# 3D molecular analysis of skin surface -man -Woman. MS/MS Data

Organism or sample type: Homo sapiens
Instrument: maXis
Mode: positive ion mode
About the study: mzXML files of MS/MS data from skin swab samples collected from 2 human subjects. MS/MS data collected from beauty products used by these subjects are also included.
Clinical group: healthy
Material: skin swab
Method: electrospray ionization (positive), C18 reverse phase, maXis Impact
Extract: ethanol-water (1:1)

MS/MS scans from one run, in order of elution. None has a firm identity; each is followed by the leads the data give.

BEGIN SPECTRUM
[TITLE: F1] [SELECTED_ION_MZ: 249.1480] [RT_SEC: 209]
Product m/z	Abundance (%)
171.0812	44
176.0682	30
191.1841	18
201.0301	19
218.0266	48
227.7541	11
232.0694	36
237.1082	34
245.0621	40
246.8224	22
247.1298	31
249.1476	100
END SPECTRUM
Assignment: Best ion formula, uncertain: C13H22NaO3+. This ion alone may not settle the call. Some main peaks are unassigned, so the spectrum may be mixed.

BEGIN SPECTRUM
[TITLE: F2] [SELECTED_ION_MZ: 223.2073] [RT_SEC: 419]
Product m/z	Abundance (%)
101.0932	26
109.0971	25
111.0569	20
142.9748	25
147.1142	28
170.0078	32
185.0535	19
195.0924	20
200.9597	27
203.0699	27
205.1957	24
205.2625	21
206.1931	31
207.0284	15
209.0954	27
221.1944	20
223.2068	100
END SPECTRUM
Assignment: Best ion formula, uncertain: C15H27O+. This scan alone may not settle the call. Some main peaks are unassigned, so the spectrum may be mixed.

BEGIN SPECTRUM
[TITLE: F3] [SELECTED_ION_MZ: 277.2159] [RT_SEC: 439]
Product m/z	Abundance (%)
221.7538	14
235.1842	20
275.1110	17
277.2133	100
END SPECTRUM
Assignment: Best ion formula, uncertain: C18H29O2+. This ion alone may not settle the call.

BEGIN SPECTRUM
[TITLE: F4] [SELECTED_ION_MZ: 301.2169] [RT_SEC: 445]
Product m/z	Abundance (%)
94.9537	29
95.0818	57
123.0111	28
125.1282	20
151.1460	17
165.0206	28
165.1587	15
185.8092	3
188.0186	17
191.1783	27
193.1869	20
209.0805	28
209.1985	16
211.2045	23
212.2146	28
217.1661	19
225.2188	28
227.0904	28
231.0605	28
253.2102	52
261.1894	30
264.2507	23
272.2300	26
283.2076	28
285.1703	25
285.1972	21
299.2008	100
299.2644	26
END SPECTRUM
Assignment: Best ion formula, uncertain: C18H30NaO2+. This ion alone may not settle the call. Some main peaks are unassigned, so the spectrum may be mixed.

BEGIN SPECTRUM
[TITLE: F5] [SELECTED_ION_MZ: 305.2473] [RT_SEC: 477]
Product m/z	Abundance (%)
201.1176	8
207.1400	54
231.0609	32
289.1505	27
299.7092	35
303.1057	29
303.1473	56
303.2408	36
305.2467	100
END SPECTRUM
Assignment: Best ion formula, uncertain: C18H34NaO2+. This ion alone may not settle the call.

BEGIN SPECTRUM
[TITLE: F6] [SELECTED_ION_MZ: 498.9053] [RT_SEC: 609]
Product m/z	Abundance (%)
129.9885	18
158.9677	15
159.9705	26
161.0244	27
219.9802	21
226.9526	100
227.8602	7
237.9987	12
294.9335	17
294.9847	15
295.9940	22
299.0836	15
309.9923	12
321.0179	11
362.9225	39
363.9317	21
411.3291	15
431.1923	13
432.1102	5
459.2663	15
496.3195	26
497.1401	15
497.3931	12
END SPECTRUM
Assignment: Likely inorganic or metal-containing ion. This scan alone may not settle the call. Estimated probability 0.66.
